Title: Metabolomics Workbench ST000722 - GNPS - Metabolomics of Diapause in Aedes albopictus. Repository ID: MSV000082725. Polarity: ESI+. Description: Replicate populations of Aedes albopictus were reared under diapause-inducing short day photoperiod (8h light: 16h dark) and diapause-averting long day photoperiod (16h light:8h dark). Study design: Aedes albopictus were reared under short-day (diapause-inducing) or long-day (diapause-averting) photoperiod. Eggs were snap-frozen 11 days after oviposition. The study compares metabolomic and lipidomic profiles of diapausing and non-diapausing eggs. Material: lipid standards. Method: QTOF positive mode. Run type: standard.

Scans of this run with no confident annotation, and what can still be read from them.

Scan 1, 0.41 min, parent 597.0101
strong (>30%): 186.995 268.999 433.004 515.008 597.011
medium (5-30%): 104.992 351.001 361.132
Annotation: Likely salt cluster ion: C14H21O14Na8+. Estimated probability 0.87.

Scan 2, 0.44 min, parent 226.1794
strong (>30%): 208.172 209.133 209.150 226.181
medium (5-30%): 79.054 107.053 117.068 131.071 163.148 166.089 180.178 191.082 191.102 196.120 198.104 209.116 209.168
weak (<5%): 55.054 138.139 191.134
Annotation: Peaks explained: 163.148 C12H19+, 79.054 C6H7+. Best ion formula, uncertain: C13H24NO2+.

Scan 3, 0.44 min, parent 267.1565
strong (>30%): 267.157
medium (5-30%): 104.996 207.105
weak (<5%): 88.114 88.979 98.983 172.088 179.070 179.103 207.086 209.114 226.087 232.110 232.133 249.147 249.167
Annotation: Precursor loses H2O to 249.147. Best ion formula, uncertain: C15H23O4+. This spectrum alone may not be enough to confirm it.

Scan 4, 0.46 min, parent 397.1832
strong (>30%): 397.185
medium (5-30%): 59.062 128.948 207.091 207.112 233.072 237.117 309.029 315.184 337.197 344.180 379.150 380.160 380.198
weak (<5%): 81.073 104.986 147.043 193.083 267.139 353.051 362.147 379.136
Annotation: Precursor loses H2O + NH3 to 362.147. By mass alone: 59.062 C2H7N2+.

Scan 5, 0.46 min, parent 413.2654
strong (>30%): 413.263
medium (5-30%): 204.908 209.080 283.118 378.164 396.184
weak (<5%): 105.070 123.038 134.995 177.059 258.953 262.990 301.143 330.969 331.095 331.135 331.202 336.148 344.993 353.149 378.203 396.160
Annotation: By mass alone: 105.070 C8H9+.

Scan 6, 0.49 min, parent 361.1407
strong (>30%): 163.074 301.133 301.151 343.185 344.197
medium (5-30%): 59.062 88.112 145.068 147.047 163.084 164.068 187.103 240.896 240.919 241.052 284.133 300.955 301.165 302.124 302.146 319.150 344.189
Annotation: By mass alone: 88.112 C5H14N+, 59.062 C2H7N2+.

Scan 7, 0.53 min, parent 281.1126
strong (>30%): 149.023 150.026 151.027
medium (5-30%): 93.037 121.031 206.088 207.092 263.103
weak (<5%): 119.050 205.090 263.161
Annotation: Ranked ion formulas (unconfirmed): C13H17N2O5+ (score 0.89, explains 64%). Top candidate: [M+H]+ of C13H16N2O5. If C13H17N2O5+: fragment formulas: 263.103 C13H15N2O4+, 149.023 C8H5O3+, 119.050 C8H7O+.

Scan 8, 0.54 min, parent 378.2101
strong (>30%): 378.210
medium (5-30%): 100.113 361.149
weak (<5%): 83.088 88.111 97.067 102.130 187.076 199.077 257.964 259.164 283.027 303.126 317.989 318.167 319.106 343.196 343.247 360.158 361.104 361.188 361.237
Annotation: By mass alone: 100.113 C6H14N+, 88.111 C5H14N+.

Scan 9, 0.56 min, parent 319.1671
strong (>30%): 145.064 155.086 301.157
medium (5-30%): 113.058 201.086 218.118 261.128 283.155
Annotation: Precursor loses H2O to 301.157. By mass alone: 155.086 C12H11+.

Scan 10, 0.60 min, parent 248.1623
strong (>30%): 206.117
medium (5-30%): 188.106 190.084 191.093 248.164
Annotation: Precursor loses C3H6 to 206.117. Assigned ions: 206.117 C12H16NO2+, 188.106 C12H14NO+. C15H22NO2+; most likely C15H21NO2 as [M+H]+. No structure assigned. Estimated probability 0.89.

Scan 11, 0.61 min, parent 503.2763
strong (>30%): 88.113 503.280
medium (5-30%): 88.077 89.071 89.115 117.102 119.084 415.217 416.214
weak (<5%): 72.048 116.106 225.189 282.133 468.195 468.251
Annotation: By mass alone: 117.102 C5H13N2O+, 88.113 C5H14N+, 88.077 C4H10NO+.

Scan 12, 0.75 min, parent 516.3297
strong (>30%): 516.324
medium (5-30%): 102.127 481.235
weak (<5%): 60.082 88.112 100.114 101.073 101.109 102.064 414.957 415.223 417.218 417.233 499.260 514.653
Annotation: By mass alone: 102.127 C6H16N+, 88.112 C5H14N+.

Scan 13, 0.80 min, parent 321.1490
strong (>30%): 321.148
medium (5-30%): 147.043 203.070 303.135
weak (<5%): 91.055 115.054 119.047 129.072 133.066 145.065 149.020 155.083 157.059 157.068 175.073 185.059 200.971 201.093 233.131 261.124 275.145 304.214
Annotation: Fragments: 303.135 C21H19O2+, 203.070 C12H11O3+, 147.043 C9H7O2+, 145.065 C10H9O+, 115.054 C9H7+, 91.055 C7H7+. C21H21O3+; most likely C21H20O3 as [M+H]+. No structure assigned. Estimated probability 0.77.

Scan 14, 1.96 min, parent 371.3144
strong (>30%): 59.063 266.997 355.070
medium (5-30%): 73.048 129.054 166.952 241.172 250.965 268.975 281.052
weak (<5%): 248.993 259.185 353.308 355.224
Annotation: Reads as siloxane background ion. Estimated probability 0.95.

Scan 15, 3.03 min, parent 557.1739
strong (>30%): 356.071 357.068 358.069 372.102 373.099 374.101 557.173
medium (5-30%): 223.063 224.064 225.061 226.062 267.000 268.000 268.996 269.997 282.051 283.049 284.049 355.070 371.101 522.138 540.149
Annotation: Precursor loses NH3 to 540.149, H2O + NH3 to 522.138. Ranked ion formulas (unconfirmed): C27H29N2O11+ (score 0.18, explains 100%); C31H29N2O6S+ (score 0.09, explains 100%); C22H29N4O13+ (score 0.08, explains 100%).
